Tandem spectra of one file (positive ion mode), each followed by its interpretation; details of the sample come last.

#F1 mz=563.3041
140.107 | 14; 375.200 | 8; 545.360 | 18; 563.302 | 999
The ion is C25H48NaO12+. Another ion of the same compound would help confirm this. Retention time: 394 s.

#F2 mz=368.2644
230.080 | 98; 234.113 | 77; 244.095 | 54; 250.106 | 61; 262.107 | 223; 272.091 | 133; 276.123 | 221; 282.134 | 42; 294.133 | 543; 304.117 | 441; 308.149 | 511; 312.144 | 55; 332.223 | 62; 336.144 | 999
Best ion formula, uncertain: C17H38NO7+. Some main peaks are unassigned, so the spectrum may be mixed. Retention time: 394 s.

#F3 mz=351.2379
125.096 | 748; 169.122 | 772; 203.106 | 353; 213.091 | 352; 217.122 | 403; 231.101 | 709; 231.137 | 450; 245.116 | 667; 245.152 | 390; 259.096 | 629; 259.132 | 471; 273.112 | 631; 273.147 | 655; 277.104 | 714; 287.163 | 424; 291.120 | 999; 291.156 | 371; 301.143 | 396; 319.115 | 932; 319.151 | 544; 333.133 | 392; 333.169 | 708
The ion is C17H35O7+. A better scan would help confirm this. Retention time: 395 s.

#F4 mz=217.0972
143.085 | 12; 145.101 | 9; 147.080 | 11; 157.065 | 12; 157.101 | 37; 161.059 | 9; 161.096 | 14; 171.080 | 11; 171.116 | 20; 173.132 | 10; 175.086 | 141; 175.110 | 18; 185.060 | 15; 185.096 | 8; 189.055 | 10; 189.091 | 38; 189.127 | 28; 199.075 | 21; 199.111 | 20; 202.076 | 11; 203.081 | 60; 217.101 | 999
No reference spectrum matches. No formula scored well. Losses from the precursor: C2H2O to 175.086. Small ions: 145.101 C11H13+, 143.085 C11H11+. Retention time: 396 s.

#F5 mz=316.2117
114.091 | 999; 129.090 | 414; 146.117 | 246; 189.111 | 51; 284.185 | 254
C16H30NO5+; most likely C16H29NO5 as [M+H]+. No structure assigned. Estimated probability 0.98. Retention time: 397 s.
Chance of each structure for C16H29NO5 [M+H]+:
- O=C(O)CCCCCCCCC(=O)NCCCCCC(=O)O (in silico), p=4%
- COC(=O)CCCCCCC(=O)NCCCCCC(=O)OC (in silico), p=3%
- COC(=O)CCCCCNC(=O)CCCCCCCC(=O)O (in silico), p=3%
- not listed, p=90%
Annotated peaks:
- m/z 284.185 C15H26NO4+ (CH4O lost)
- m/z 189.111 C9H17O4+
- m/z 146.117 C7H16NO2+
- m/z 129.090 C7H13O2+
- m/z 114.091 C6H12NO+

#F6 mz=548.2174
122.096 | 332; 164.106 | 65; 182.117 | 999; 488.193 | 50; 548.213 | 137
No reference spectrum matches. Candidate ion formulas, none certain: C24H40NO9P2+ (100% of fragment height). If right, neutral C24H39NO9P2, [M+H]+. Under C24H40NO9P2+: fragments: 488.193 C22H36NO7P2+, 182.117 C10H16NO2+, 164.106 C10H14NO+, 122.096 C8H12N+. Retention time: 401 s.

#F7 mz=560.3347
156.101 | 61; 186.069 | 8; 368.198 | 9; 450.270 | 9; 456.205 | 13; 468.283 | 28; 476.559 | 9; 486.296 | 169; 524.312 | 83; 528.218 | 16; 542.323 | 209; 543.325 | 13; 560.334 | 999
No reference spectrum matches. No formula scored well. Losses from the precursor: H2O to 542.323, 2 H2O to 524.312. Small ions: 156.101 C8H14NO2+. Retention time: 403 s.

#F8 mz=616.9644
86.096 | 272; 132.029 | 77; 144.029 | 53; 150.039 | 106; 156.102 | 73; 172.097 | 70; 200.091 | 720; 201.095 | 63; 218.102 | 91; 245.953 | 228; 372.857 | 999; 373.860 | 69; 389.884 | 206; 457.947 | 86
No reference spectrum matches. No formula scored well. Small ions: 172.097 C8H14NO3+, 156.102 C8H14NO2+, 144.029 C5H6NO4+, 86.096 C5H12N+. Possible markers: 86.096 (leucine or isoleucine immonium). Retention time: 404 s.

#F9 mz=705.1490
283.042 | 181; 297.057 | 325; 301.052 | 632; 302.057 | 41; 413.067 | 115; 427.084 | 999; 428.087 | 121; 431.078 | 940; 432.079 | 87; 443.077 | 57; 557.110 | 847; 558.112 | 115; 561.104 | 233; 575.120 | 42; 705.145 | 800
Best ion formula, uncertain: C26H34NaO21+. Estimated probability 0.66. Retention time: 405 s.
Annotated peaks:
- m/z 705.145 C26H34NaO21+ (precursor)
- m/z 575.120 C21H28NaO17+
- m/z 561.104 C20H26NaO17+
- m/z 443.077 C16H20NaO13+
- m/z 431.078 C15H20NaO13+
- m/z 427.084 C16H20NaO12+
- m/z 413.067 C15H18NaO12+
- m/z 301.052 C10H14NaO9+
- m/z 297.057 C11H14NaO8+
- m/z 283.042 C10H12NaO8+

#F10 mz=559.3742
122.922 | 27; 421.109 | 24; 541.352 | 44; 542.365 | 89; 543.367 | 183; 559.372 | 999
Best ion formula, uncertain: C32H51N2O6+. A better scan would help confirm this. Retention time: 406 s.

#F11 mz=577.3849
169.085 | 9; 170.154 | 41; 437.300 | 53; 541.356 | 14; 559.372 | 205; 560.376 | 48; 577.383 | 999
Best ion formula, uncertain: C32H53N2O7+. Estimated probability 0.66. Retention time: 407 s.
Annotated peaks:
- m/z 577.383 C32H53N2O7+ (precursor)
- m/z 559.372 C32H51N2O6+ (H2O lost)
- m/z 437.300 C24H41N2O5+
- m/z 170.154 C10H20NO+
- m/z 169.085 C9H13O3+

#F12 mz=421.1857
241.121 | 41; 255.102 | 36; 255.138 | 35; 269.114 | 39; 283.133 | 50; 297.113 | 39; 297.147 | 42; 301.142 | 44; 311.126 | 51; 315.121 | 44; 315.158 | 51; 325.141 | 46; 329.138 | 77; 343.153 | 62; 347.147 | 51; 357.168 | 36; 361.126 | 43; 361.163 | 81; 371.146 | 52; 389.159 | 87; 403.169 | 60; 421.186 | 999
C22H29O8+; most likely C22H28O8 as [M+H]+. No structure assigned. Estimated probability 0.89. Retention time: 408 s.
Annotated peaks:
- m/z 421.186 C22H29O8+ (precursor)
- m/z 361.163 C20H25O6+ (C2H4O2 lost)
- m/z 361.126 C19H21O7+ (C3H8O lost)
- m/z 357.168 C21H25O5+ (CH2O2 + H2O lost)
- m/z 347.147 C19H23O6+ (C3H6O2 lost)
- m/z 343.153 C20H23O5+ (C2H6O3 lost)
- m/z 329.138 C19H21O5+ (C3H8O3 lost)
- m/z 325.141 C20H21O4+ (C2H8O4 lost)
- m/z 315.158 C19H23O4+
- m/z 315.121 C18H19O5+
- m/z 311.126 C19H19O4+
- m/z 301.142 C18H21O4+
- m/z 297.147 C19H21O3+
- m/z 283.133 C18H19O3+
- m/z 241.121 C16H17O2+

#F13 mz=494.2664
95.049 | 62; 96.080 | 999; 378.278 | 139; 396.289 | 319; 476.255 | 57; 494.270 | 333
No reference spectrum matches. No formula scored well. Losses from the precursor: H3PO4 to 396.289. Small ions: 96.080 C6H10N+, 95.049 C6H7O+. Retention time: 410 s.

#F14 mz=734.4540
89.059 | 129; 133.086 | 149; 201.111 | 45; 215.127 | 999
C33H68NO16+; most likely C33H64O16 as [M+NH4]+. No structure assigned. Estimated probability 0.82. Retention time: 410 s.
Annotated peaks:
- m/z 215.127 C11H19O4+
- m/z 201.111 C10H17O4+
- m/z 133.086 C6H13O3+
- m/z 89.059 C4H9O2+

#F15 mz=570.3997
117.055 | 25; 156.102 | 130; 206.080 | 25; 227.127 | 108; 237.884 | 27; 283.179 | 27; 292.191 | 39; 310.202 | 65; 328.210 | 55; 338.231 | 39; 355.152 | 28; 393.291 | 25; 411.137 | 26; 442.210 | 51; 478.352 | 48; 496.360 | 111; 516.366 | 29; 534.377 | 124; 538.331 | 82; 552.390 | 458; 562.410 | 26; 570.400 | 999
C31H56NO8+; most likely C31H55NO8 as [M+H]+. No structure assigned. Retention time: 414 s.

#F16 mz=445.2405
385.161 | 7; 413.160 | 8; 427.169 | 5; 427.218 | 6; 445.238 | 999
Best ion formula, uncertain: C20H38NaO9+. Another ion of the same compound would help confirm this. Retention time: 414 s.

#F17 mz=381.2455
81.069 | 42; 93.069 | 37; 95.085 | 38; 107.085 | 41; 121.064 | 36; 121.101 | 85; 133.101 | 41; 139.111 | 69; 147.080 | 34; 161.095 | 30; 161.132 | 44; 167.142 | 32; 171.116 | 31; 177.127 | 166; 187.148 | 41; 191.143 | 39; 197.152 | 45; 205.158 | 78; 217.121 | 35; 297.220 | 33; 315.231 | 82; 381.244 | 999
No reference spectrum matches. Candidate ion formulas, none certain: C22H37O3S+ (100% of fragment height). Under C22H37O3S+: main product ions: 315.231 C21H31O2+, 297.220 C21H29O+, 217.121 C14H17O2+, 205.158 C14H21O+, 197.152 C12H21O2+, 191.143 C13H19O+, 187.148 C14H19+, 177.127 C12H17O+, 171.116 C13H15+, 167.142 C11H19O+, 161.132 C12H17+, 161.095 C11H13O+, 147.080 C10H11O+, 139.111 C9H15O+, 133.101 C10H13+, 121.101 C9H13+, 121.064 C8H9O+, 107.085 C8H11+, 95.085 C7H11+, 93.069 C7H9+, 81.069 C6H9+. Retention time: 415 s.

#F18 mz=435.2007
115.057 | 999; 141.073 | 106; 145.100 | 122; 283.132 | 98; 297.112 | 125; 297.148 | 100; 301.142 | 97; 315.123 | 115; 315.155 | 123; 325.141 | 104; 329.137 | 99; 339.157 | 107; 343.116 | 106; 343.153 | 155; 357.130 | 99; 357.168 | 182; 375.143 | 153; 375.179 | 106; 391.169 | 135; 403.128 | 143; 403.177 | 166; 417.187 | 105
Best ion formula, uncertain: C23H31O8+. A better scan would help confirm this. Retention time: 417 s.

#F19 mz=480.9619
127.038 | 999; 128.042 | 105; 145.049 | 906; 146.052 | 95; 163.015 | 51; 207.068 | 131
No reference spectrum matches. No formula scored well. Small ions: 145.049 C6H9O4+, 127.038 C6H7O3+. Retention time: 418 s.

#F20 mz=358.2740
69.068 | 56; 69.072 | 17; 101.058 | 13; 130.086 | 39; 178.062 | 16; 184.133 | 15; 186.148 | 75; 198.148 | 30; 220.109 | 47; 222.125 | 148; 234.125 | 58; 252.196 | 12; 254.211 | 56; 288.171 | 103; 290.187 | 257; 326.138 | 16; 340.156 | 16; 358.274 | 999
Best ion formula, uncertain: C23H36NO2+. A better scan would help confirm this. Retention time: 419 s.

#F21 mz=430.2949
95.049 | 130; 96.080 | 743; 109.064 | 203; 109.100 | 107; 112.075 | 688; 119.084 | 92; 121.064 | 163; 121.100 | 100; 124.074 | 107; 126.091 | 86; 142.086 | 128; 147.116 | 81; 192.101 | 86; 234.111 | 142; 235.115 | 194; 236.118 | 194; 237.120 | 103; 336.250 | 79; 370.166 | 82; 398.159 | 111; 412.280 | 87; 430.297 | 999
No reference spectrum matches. Candidate ion formulas, none certain: C26H40NO4+ (53% of fragment height). If right, neutral C26H39NO4, [M+H]+. Under C26H40NO4+: assigned ions: 234.111 C13H16NO3+, 192.101 C11H14NO2+, 147.116 C11H15+, 142.086 C7H12NO2+, 126.091 C7H12NO+, 124.074 C7H10NO+, 121.100 C9H13+, 121.064 C8H9O+, 119.084 C9H11+, 112.075 C6H10NO+, 109.100 C8H13+, 109.064 C7H9O+, 96.080 C6H10N+, 95.049 C6H7O+. Retention time: 419 s.

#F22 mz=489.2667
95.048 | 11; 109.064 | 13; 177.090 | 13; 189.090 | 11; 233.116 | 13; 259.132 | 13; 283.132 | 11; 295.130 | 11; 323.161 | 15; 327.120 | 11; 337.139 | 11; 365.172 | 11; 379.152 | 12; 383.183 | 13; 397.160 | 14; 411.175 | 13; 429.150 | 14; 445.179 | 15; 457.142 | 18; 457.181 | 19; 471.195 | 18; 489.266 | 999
The ion is C22H42NaO10+. Another ion of the same compound would help confirm this. Retention time: 420 s.

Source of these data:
Source given for the study: environmental samples
MS platform: LTQ Orbitrap Elite
Material: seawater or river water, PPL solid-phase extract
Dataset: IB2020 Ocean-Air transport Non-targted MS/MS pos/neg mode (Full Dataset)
